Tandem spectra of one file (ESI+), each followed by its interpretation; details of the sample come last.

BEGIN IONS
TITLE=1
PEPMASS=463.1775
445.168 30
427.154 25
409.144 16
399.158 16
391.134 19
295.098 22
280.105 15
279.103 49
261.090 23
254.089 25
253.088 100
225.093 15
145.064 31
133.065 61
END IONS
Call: Ion formula C27H27O7+; adduct and structure open. Estimated probability 0.95. RT 4.5 min.
Peak assignments: 133.065: C9H9O+ | 145.064: C10H9O+ | 225.093: C8H17O7+ | 261.090: C18H13O2+ | 295.098: C18H15O4+ | 391.134: C27H19O3+ loss of H8O4 | 399.158: C26H23O4+ loss of CH2O2 + H2O | 409.144: C27H21O4+ loss of 3 H2O | 427.154: C27H23O5+ loss of 2 H2O

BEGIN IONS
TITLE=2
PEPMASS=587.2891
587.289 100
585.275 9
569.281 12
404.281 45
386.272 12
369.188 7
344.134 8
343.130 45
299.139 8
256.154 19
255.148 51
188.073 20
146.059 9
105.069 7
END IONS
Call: Best ion formula, uncertain: C33H39N4O6+. A better scan would help confirm this. Estimated probability 0.60. RT 5.2 min.
Candidates for C33H38N4O6 [M+H]+, with the chance of each: CC=C1C(=Cc2[nH]c(C=c3[nH]c(=CC4=NC(=O)C(CC)=C4C)c(C)c3CCC(=O)O)c(CCC(=O)O)c2C)N=C(O)C1C 5% | C=Cc1c(CC2=NC(=O)C(CCC(=O)O)=C2C)[nH]c(Cc2[nH]c(CC3=NC(=O)C(CCC(=O)O)=C3C)c(C)c2CC)c1C 4% | C=CC1=C(C)C(=Cc2[nH]c(Cc3[nH]c(C=C4NC(=O)C(C=C)=C4C)c(C)c3CCC(O)O)c(CCC(=O)O)c2C)NC1=O 3% | other 88%
Peak assignments: 105.069: C8H9+ | 146.059: C9H8NO+ | 255.148: C16H19N2O+ | 369.188: C20H25N4O3+ | 587.289: C33H39N4O6+ (precursor)

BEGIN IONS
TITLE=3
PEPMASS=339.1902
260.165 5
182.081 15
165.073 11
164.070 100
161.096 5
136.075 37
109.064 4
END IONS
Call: Tentative formulas, best first: C17H27N2O5+ 0.30. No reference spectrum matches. RT 3.8 min.

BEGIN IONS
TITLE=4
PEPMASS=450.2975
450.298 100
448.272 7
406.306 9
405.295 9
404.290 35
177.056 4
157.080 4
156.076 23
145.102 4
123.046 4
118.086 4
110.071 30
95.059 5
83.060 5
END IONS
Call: Ion C24H40N3O5+, likely [M+H]+ of C24H39N3O5; structure open. A better scan would help confirm this. Estimated probability 0.74. RT 4.3 min.
Peak assignments: 83.060: C4H7N2+ | 95.059: C5H7N2+ | 110.071: C5H8N3+ | 118.086: C5H12NO2+ | 145.102: C11H13+ | 156.076: C6H10N3O2+ | 404.290: C23H38N3O3+ loss of CH2O2 | 406.306: C23H40N3O3+ loss of CO2 | 450.298: C24H40N3O5+ (precursor)

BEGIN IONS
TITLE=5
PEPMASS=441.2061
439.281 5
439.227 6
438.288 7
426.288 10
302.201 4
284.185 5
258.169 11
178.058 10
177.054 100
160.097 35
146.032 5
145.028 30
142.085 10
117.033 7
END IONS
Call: Likely Diferuloyl putrescine, COc1cc(C=CC(=O)NCCCCNC(=O)C=Cc2ccc(O)c(OC)c2)ccc1O or a close isomer (C24H28N2O6, [M+H]+). A better scan would help confirm this. Estimated probability 0.76. RT 4.1 min.
Candidates for C24H28N2O6 [M+H]+, with the chance of each: Diferuloyl putrescine, COc1cc(C=CC(=O)NCCCCNC(=O)C=Cc2ccc(O)c(OC)c2)ccc1O 42% | COc1cc(C=CC(=O)N(CCCCN)C(=O)C=Cc2ccc(O)c(OC)c2)ccc1O 8% | COc1cc(C=CC(=O)C(N)CCC(N)C(=O)C=Cc2ccc(O)c(OC)c2)ccc1O 3% | other 47%
Peak assignments: 117.033: C8H5O+ | 142.085: C7H12NO2+ | 145.028: C9H5O2+ | 160.097: C7H14NO3+ | 177.054: C10H9O3+

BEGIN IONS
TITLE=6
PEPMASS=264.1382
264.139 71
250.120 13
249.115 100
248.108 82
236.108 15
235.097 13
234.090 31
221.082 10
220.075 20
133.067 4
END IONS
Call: Likely calcium adduct ion: CaC14H24O2+. Estimated probability 0.81. RT 4.4 min.

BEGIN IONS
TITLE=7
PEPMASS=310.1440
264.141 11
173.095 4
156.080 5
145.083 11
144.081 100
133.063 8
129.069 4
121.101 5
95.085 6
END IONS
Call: Ion C19H20NO3+, likely [M+H]+ of C19H19NO3; structure open. Estimated probability 0.88. RT 4.9 min.
Peak assignments: 95.085: C7H11+ | 121.101: C9H13+ | 129.069: C10H9+ | 133.063: C9H9O+ | 144.081: C10H10N+ | 156.080: C11H10N+ | 173.095: C12H13O+

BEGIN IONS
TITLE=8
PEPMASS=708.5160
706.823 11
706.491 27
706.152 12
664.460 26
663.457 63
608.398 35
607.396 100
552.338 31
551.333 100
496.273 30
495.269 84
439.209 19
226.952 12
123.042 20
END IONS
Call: Losses from the precursor: C2H7N to 663.457. Tentative formulas, best first: C37H75NO9P+ 0.21. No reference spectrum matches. RT 11.0 min.

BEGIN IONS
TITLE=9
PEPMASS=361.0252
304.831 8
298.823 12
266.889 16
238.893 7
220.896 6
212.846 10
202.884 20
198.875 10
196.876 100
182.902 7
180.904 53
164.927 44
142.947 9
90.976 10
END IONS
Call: Reads as inorganic or metal-containing ion. Estimated probability 0.80. RT 0.2 min.

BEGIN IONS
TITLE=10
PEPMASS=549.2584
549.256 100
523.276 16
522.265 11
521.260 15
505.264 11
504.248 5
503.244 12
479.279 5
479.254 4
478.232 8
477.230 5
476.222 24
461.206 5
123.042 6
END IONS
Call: Losses from the precursor: CO to 521.260, CO2 to 505.264. No confident formula. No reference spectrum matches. RT 8.4 min.

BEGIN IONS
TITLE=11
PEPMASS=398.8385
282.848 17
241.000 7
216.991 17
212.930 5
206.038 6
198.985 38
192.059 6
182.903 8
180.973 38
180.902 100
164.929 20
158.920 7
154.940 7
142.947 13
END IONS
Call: Reads as inorganic or metal-containing ion. Estimated probability 0.80. RT 0.3 min.

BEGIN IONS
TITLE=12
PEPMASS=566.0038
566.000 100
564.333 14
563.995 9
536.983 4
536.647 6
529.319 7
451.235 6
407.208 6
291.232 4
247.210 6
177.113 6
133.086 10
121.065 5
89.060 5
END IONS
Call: Small ions: 89.060 C4H9O2+. Often a marker: 89.060 (polyethylene glycol unit); isomers are possible. No confident formula. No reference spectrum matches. RT 6.9 min.

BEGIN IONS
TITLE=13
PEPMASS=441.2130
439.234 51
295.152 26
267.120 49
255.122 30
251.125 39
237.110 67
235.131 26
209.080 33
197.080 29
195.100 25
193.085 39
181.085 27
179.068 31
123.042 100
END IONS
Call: Best ion formula, uncertain: C20H34NaO9+. A better scan would help confirm this. Estimated probability 0.75. RT 11.3 min.
Peak assignments: 181.085: C10H13O3+ | 193.085: C11H13O3+ | 195.100: C11H15O3+ | 197.080: C10H13O4+ | 209.080: C11H13O4+

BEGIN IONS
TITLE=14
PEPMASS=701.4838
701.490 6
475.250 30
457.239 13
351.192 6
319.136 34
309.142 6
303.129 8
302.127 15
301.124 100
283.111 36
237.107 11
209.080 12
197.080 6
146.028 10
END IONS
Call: Tentative formulas, best first: C37H70N2O8P+ 0.33. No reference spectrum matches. RT 8.5 min.

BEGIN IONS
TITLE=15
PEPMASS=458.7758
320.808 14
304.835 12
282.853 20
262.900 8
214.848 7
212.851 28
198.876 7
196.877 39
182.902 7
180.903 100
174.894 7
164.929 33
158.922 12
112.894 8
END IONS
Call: Reads as inorganic or metal-containing ion. Estimated probability 0.80. RT 0.2 min.

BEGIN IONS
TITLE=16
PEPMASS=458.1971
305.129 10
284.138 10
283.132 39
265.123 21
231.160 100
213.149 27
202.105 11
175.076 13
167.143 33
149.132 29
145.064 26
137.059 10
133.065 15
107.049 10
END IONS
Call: Small ions: 149.132 C11H17+. Tentative formulas, best first: C20H32N3O7S+ 0.13. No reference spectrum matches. RT 4.8 min.

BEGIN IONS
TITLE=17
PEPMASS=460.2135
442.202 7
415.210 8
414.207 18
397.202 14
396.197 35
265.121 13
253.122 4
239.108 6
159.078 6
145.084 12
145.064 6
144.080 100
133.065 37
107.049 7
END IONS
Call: Best ion formula, uncertain: C28H30NO5+. Estimated probability 0.84. RT 4.8 min.
Peak assignments: 107.049: C7H7O+ | 133.065: C9H9O+ | 144.080: C10H10N+ | 145.064: C10H9O+ | 159.078: C11H11O+ | 239.108: C16H15O2+ | 253.122: C17H17O2+ | 265.121: C18H17O2+ | 396.197: C27H26NO2+ loss of CH2O2 + H2O | 414.207: C27H28NO3+ loss of CH2O2 | 442.202: C28H28NO4+ loss of H2O

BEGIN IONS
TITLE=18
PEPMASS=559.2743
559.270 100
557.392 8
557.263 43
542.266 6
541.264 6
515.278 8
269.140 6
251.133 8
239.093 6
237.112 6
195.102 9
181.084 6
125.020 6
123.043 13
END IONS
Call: Losses from the precursor: H2O to 541.264, CO2 to 515.278. Tentative formulas, best first: C28H39N4O8+ 0.14. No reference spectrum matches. RT 8.4 min.

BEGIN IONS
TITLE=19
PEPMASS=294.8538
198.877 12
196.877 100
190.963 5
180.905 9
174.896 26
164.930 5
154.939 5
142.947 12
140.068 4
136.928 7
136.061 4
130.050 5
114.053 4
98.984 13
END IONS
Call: Reads as inorganic or metal-containing ion. A better scan would help confirm this. Estimated probability 0.74. RT 0.3 min.

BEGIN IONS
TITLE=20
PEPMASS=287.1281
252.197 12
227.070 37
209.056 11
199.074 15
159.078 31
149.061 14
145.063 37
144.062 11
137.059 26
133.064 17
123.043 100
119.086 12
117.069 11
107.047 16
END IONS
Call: Best ion formula, uncertain: C17H19O4+. Estimated probability 0.80. RT 3.4 min.
Peak assignments: 107.047: C7H7O+ | 117.069: C9H9+ | 119.086: C9H11+ | 123.043: C7H7O2+ | 133.064: C9H9O+ | 137.059: C8H9O2+ | 145.063: C10H9O+ | 149.061: C9H9O2+ | 159.078: C11H11O+ | 199.074: C13H11O2+ loss of C4H8O2 | 209.056: C14H9O2+ loss of C3H10O2 | 227.070: C14H11O3+ loss of C3H8O

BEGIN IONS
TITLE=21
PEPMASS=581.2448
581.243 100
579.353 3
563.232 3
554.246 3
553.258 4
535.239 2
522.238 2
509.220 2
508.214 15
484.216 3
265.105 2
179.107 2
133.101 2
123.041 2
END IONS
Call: Losses from the precursor: H2O to 563.232. Tentative formulas, best first: C35H32F3N4O+ 0.54; C29H38N2NaO9+ 0.46. The first would be C35H31F3N4O as [M+H]+. If C35H32F3N4O+: main product ions: 563.232 C35H30F3N4+, 553.258 C34H32F3N4+, 508.214 C32H28F2N3O+, 265.105 C15H13N4O+, 123.041 C5H6F3+. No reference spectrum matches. RT 6.4 min.

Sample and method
Organism: Ceratotherium simum simum
MS platform: maXis
Preparation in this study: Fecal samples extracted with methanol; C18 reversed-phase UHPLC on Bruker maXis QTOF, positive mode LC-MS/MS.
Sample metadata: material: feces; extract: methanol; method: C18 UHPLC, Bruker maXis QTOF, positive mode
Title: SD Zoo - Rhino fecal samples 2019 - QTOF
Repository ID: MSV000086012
